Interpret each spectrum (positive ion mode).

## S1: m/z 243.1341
81.0342	0.03 "C5H5O+"
84.0815	0.10 "C5H10N+"
85.0289	0.02 "C4H5O2+"
97.0289	0.02 "C5H5O2+"
110.0718	0.03
111.0442	0.02 "C6H7O2+"
116.0711	0.04 "C5H10NO2+"
118.0866	0.07 "C5H12NO2+"
128.0707	0.02 "C6H10NO2+"
128.1073	0.05 "C7H14NO+"
130.0866	0.03 "C6H12NO2+"
135.0913	0.03 "C8H11N2+"
147.1170	0.03
151.0864	0.02 "C8H11N2O+ loss of C3H8O3"
153.1024	0.16 "C8H13N2O+ loss of C3H6O3"
163.0865	0.02 "C9H11N2O+ loss of C2H8O3"
165.1025	0.15 "C9H13N2O+ loss of C2H6O3"
168.0661	0.03 "C8H10NO3+ loss of C3H9NO"
172.0870	0.26
179.0817	0.02 "C9H11N2O2+ loss of C2H8O2"
179.1183	0.03 "C10H15N2O+ loss of CH2O2 + H2O"
183.1125	0.02 "C9H15N2O2+ loss of C2H4O2"
195.1131	0.15 "C10H15N2O2+ loss of CH4O2"
197.0912	0.03
197.1104	0.04
197.1289	0.03 "C10H17N2O2+ loss of CH2O2"
198.0656	0.04
198.1126	0.32 "C10H16NO3+ loss of CH3NO"
200.0820	0.06
202.0381	0.02
207.1132	0.20 "C11H15N2O2+ loss of 2 H2O"
216.0770	0.28
220.0475	0.02
225.0885	0.05
225.1233	0.35 "C11H17N2O3+ loss of H2O"
243.1336	1.00 "C11H19N2O4+ precursor"
Annotation: Ion formula probably C11H19N2O4+. (p = 0.84). Retention time: 19 s.

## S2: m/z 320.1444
84.0817	0.04
98.0605	0.05 "C5H8NO+"
99.0449	0.02
113.0714	0.12 "C5H9N2O+"
114.0559	0.03
115.0868	0.04 "C5H11N2O+"
116.0712	0.16 "C5H10NO2+"
117.0550	0.04 "C5H9O3+"
118.0867	0.55 "C5H12NO2+"
128.0716	0.03
130.0506	0.03
133.0981	0.02
134.0814	0.05 "C5H12NO3+"
137.0717	0.04
140.0696	0.02
151.0871	0.03
159.0767	0.37 "C6H11N2O3+"
162.0763	0.17 "C6H12NO4+"
169.0613	0.04
175.0876	0.04
187.0715	0.05 "C7H11N2O4+"
193.0974	0.06 "C10H13N2O2+"
201.0885	0.02
208.1089	0.05 "C10H14N3O2+"
211.1081	0.14 "C10H15N2O3+"
220.1087	0.12 "C11H14N3O2+"
221.0930	0.04
238.1192	0.20 "C11H16N3O3+ loss of CH6O4"
239.1029	0.28 "C11H15N2O4+ loss of CH7NO3"
256.1295	0.33 "C11H18N3O4+ loss of CH2O2 + H2O"
257.1136	0.16 "C11H17N2O5+ loss of CH5NO2"
266.1157	0.02
274.1400	1.00 "C11H20N3O5+ loss of CH2O2"
284.1238	0.03
302.1339	0.43 "C12H20N3O6+ loss of H2O"
320.1466	0.96 "C12H22N3O7+ precursor"
Annotation: Likely formula C12H21N3O7 ([M+H]+, ion C12H22N3O7+). Class: Carboxylic acids and derivatives. (p = 0.90). Retention time: 22 s.

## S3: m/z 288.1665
84.0815	0.03
90.0556	0.04
95.0610	0.12 "C5H7N2+"
100.0763	0.41 "C5H10NO+"
112.0761	0.06 "C6H10NO+"
112.0874	0.13 "C5H10N3+"
113.0714	0.06 "C5H9N2O+"
114.1032	0.03
115.0871	0.14 "C5H11N2O+"
116.0711	0.07 "C5H10NO2+"
125.0713	0.05 "C6H9N2O+"
126.0554	0.03
130.0866	0.03
139.0867	0.03
140.0821	0.05 "C6H10N3O+"
154.0978	0.04 "C7H12N3O+"
157.0975	0.12 "C7H13N2O2+"
158.0814	0.07 "C7H12NO3+"
158.0931	0.03
167.0819	0.07 "C8H11N2O2+"
172.0969	0.03
175.1194	0.09 "C6H15N4O2+"
182.0929	0.19 "C8H12N3O2+"
198.0878	0.03
199.1194	0.15 "C8H15N4O2+ loss of C3H7NO2"
200.1030	0.07 "C8H14N3O3+ loss of C3H8N2O"
217.1299	1.00 "C8H17N4O3+ loss of C3H5NO"
229.1189	0.07 "C10H17N2O4+ loss of CH5N3"
242.1154	0.05 "C10H16N3O4+ loss of CH6N2"
253.1295	0.02
270.1026	0.05
271.1396	0.03
271.1714	0.04
288.1667	0.86 "C11H22N5O4+ precursor"
Annotation: Ion formula probably C11H22N5O4+. (p = 0.64). Retention time: 27 s.

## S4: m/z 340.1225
81.0341	0.20 "C5H5O+"
84.0814	0.58
85.0291	0.44 "C4H5O2+"
86.0972	0.57
97.0290	0.64 "C5H5O2+"
98.0323	0.23
99.0446	0.45 "C5H7O2+"
105.0186	0.10 "C3H5O4+"
110.0715	0.27
111.0446	0.11 "C6H7O2+"
115.0395	0.11 "C5H7O3+"
125.0236	0.16 "C6H5O3+"
127.0393	0.31 "C6H7O3+"
130.0869	0.29
132.1021	0.66
136.0760	0.11
143.0342	0.81 "C6H7O4+"
145.0496	0.19 "C6H9O4+"
161.0445	0.16 "C6H9O5+"
165.0551	0.13 "C9H9O3+"
167.0340	0.13 "C8H7O4+"
182.0814	0.12 "C9H12NO3+"
185.0449	0.20 "C8H9O5+"
195.0641	0.64
209.0448	0.17 "C10H9O5+"
223.0598	0.11 "C11H11O5+"
225.0754	0.21 "C11H13O5+"
239.0564	0.40 "C11H11O6+"
241.0711	0.17 "C11H13O6+ loss of CH9NO4"
245.0662	0.13 "C10H13O7+ loss of C2H9NO3"
248.0764	0.29 "C9H14NO7+ loss of C3H8O3"
269.0660	0.40 "C12H13O7+ loss of H9NO3"
287.0773	0.52 "C12H15O8+ loss of 2 H2O + NH3"
294.1180	0.38 "C11H20NO8+ loss of CH2O2"
305.0865	1.00 "C12H17O9+ loss of H2O + NH3"
322.1405	0.11
Annotation: Ion formula probably C12H22NO10+. (p = 0.88). Retention time: 29 s.

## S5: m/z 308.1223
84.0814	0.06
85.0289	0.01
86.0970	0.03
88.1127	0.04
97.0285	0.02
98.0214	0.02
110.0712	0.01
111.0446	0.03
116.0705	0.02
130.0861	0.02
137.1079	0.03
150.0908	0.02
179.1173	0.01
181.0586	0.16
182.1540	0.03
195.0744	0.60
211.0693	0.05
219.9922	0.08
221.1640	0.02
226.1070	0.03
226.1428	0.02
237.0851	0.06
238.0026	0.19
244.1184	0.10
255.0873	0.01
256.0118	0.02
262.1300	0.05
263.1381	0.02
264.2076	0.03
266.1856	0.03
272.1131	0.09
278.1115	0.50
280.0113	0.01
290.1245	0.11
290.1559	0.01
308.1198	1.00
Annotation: Mass differences fit CH2O to 278.1115. Low-mass fragments fit 137.1079 C8H13N2+, 111.0446 C6H7O2+, 88.1127 C5H14N+, 84.0814 C5H10N+. Retention time: 32 s.

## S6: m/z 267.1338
84.0814	0.24 "C5H10N+"
85.0654	0.03 "C5H9O+"
86.0971	0.03 "C5H12N+"
88.0399	0.01 "C3H6NO2+"
96.0450	0.10 "C5H6NO+"
102.0555	0.02 "C4H8NO2+"
102.0918	0.01 "C5H12NO+"
104.0534	0.04
106.0491	0.16
110.0604	0.01 "C6H8NO+"
110.0969	0.02 "C7H12N+"
126.0916	0.10 "C7H12NO+"
128.1072	0.01 "C7H14NO+"
130.0865	0.19 "C6H12NO2+"
133.0321	0.02
135.0278	0.10
144.0659	0.02 "C6H10NO3+"
150.0566	0.05
151.0623	0.01
152.0540	0.17
154.0499	0.04 "C7H8NO3+"
154.0863	0.02 "C8H12NO2+"
170.0425	0.01
171.0766	0.23 "C7H11N2O3+ loss of C6H8O"
172.0804	0.01
172.0966	0.05 "C8H14NO3+ loss of C5H5NO"
173.0813	0.04
179.1179	0.01 "C10H15N2O+ loss of C3H4O3"
180.1019	0.01 "C10H14NO2+ loss of C3H5NO2"
208.0585	0.01
217.0822	0.02
219.0822	0.01
221.0747	0.08
225.1235	0.02 "C11H17N2O3+ loss of C2H2O"
249.1225	0.02
267.1341	1.00 "C13H19N2O4+ precursor"
Annotation: Ion formula C13H19N2O4+; adduct and structure open. Class: Carboxylic acids and derivatives. This scan alone may not settle the call. (p = 0.91). Retention time: 32 s.
Chance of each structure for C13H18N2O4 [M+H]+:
  CC(=O)NC(CCCCn1ccc(=O)cc1)C(=O)O (in silico), p=0.10
  CC(=O)NC(CCCC[n+]1cccc(O)c1)C(=O)[O-] (in silico), p=0.03
  other, p=0.87

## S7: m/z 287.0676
84.0814	0.02 "C5H10N+"
89.0426	0.01
126.0352	0.01 "C4H9NNaS+"
129.1026	0.01
142.0864	0.01 "C7H12NO2+"
156.0269	0.31 "C4H7NNaO4+"
172.0405	0.24 "C5H11NNaO2S+"
184.0395	0.01
214.0508	0.02 "C7H13NNaO3S+ loss of C2H3NO2"
223.1078	0.01
225.0757	0.01
241.0832	0.01
241.1187	0.02
242.0458	0.03 "C8H13NNaO4S+ loss of CH3NO"
246.0375	0.29
251.1034	0.01
269.0578	0.01
269.1132	0.01
270.0407	0.06 "C9H13NNaO5S+ loss of NH3"
287.0676	1.00 "C9H16N2NaO5S+ precursor"
Annotation: Likely CSCCC(NC(=O)CC(N)C(=O)O)C(=O)O (C9H16N2O5S, [M+Na]+). (p = 0.73). Retention time: 35 s.
Chance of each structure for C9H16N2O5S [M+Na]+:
  CSCCC(NC(=O)CC(N)C(=O)O)C(=O)O, p=0.73
  other, p=0.27

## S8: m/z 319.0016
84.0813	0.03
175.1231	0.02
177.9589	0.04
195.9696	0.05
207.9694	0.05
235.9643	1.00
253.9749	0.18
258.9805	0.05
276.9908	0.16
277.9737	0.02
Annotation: Reads as inorganic or metal-containing ion. (p = 0.80). Retention time: 38 s.

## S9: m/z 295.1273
81.0707	0.04 "C6H9+"
83.0862	0.04 "C6H11+"
84.0815	0.21 "C5H10N+"
95.0862	0.05 "C7H11+"
97.1018	0.03 "C7H13+"
109.1018	0.03 "C8H13+"
110.0719	0.02
113.0214	0.07 "C3H6NaO3+"
119.0863	0.03 "C9H11+"
120.0814	0.05 "C8H10N+"
121.1016	0.03 "C9H13+"
123.0922	0.03 "C7H11N2+"
129.1035	0.03 "C6H13N2O+"
130.0865	0.12 "C6H12NO2+"
136.0395	0.15 "C7H6NO2+"
138.0533	0.05 "C5H9NNaO2+"
146.0607	0.03 "C9H8NO+"
147.1128	0.04 "C6H15N2O2+"
149.1333	0.03 "C11H17+"
162.0553	0.10 "C9H8NO2+"
166.1229	0.06 "C10H16NO+"
177.1027	0.03 "C10H13N2O+"
178.0732	0.05 "C9H10N2O2+•"
205.0959	0.10 "C9H14N2NaO2+ loss of C3H6O3"
231.1136	0.03
232.9770	0.05
235.1071	0.04 "C12H15N2O3+ loss of H5NaO2"
245.2275	0.03
250.9883	0.04
251.1024	0.03
252.9673	0.13
263.2380	0.03
276.9663	0.04
277.1184	0.03
277.2169	0.03
295.1277	1.00 "C12H20N2NaO5+ precursor"
Annotation: Ion formula probably C12H20N2NaO5+. Another ion of the same compound would help confirm this. (p = 0.51). Retention time: 47 s.

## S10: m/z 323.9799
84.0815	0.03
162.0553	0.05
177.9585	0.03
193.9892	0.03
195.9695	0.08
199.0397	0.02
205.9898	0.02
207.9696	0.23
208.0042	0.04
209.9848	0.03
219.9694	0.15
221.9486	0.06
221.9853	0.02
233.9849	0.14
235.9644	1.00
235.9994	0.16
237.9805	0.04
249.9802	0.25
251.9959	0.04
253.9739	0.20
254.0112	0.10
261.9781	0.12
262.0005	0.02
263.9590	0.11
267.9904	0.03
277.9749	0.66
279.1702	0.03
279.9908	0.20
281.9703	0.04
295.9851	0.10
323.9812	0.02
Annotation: Reads as metal adduct ion. (p = 0.52). Retention time: 49 s.

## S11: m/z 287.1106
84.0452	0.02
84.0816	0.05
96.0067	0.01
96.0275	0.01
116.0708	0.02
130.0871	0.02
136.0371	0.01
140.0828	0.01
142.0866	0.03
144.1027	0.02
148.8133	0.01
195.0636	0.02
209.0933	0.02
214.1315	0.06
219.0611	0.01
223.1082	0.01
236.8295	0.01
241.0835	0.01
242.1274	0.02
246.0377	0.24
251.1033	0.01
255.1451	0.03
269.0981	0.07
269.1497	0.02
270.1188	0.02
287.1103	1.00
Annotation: Low-mass fragments fit 144.1027 C7H14NO2+, 142.0866 C7H12NO2+, 130.0871 C6H12NO2+, 116.0708 C5H10NO2+, 84.0816 C5H10N+, 84.0452 C4H6NO+. Often a marker: 84.0816 (lysine or pipecolate immonium); isomers are possible. Retention time: 52 s.

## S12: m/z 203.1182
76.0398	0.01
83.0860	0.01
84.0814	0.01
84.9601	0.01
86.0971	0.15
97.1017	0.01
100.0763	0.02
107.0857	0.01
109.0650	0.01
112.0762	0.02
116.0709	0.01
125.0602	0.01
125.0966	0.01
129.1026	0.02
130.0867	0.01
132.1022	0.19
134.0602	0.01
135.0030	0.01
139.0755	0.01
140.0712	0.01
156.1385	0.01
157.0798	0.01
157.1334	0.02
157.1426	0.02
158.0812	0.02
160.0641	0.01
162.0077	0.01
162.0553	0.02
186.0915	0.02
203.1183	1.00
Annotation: Ion formula probably C12H15N2O+. Retention time: 58 s.

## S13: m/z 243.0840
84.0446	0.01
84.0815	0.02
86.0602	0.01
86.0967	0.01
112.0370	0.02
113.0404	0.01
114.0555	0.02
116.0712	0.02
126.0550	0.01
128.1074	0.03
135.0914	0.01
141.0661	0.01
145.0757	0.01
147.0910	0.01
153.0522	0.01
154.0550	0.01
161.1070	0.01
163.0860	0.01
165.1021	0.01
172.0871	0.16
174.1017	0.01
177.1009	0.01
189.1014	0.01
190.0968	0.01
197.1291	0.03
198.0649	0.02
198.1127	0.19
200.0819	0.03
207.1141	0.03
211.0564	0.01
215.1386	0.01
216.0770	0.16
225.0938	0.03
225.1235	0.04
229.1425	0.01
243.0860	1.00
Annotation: Low-mass fragments fit 172.0871 C10H10N3+, 114.0555 C5H8NO2+, 84.0446 C4H6NO+. Retention time: 59 s.

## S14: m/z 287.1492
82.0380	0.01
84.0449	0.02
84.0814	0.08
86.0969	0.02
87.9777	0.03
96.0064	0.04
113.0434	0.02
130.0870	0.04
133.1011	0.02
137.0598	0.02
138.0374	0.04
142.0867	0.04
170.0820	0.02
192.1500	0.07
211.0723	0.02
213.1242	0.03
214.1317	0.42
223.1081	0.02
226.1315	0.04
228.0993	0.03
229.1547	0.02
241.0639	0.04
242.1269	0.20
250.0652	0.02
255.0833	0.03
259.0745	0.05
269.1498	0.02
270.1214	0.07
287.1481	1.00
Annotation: Low-mass fragments fit 142.0867 C7H12NO2+, 130.0870 C6H12NO2+, 84.0814 C5H10N+. Often a marker: 84.0814 (lysine or pipecolate immonium); isomers are possible. Retention time: 63 s.

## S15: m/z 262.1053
84.9605	0.02
86.0971	0.03 "C5H12N+"
90.9773	0.15
102.0555	0.03 "C4H8NO2+"
114.0551	0.02 "C5H8NO2+"
131.1259	0.02
174.0163	0.02 "C7H5NNaO3+ loss of C5H12O"
202.0842	0.06 "C10H13NNaO2+ loss of C2H4O2"
212.0681	0.06
216.1228	0.03
217.9898	0.04
218.0946	0.03
227.1284	0.02
230.0790	0.51 "C11H13NNaO3+ loss of CH4O"
244.0951	0.02 "C12H15NNaO3+ loss of H2O"
262.1051	1.00 "C12H17NNaO4+ precursor"
Annotation: Likely formula C12H17NO4 ([M+Na]+, ion C12H17NNaO4+). (p = 0.83). Retention time: 79 s.

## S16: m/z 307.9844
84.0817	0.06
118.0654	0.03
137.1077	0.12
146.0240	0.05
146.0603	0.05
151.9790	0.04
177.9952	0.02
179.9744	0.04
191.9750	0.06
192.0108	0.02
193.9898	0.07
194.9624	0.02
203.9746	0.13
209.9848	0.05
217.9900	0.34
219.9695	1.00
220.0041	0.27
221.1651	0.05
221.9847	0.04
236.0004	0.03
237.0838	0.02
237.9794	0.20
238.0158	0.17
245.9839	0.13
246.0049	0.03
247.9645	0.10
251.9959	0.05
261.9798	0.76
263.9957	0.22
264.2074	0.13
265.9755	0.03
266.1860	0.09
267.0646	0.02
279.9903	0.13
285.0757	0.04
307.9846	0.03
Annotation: Mass differences fit CO to 279.9903, CO2 to 263.9957, CH2O2 to 261.9798, C2H4O2 to 247.9645. Low-mass fragments fit 84.0817 C5H10N+. Retention time: 81 s.

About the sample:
Organism or sample type: Mus musculus
Instrument: Q Exactive
Study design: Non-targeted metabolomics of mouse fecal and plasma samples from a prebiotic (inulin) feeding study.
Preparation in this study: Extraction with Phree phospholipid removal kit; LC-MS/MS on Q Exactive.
Run details: material: feces; extract: Phree phospholipid removal kit; treatment: inulin prebiotic
Title: Plasma and Fecal Samples
Keywords: metabolomics, plasma
